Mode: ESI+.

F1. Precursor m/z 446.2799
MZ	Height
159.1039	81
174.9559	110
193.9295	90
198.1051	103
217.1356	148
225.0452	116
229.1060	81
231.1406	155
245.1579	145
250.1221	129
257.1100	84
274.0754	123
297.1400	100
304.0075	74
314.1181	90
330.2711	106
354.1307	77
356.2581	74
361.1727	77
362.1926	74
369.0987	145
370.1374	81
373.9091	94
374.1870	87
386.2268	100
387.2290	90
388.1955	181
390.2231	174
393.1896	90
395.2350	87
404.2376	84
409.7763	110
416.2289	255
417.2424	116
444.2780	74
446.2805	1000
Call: Tentative composition C28H36N3O2+. RT 3.4 min.

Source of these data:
Species: Mus musculus
MS platform: maXis
Sample: health: autism spectrum disorder model
Project: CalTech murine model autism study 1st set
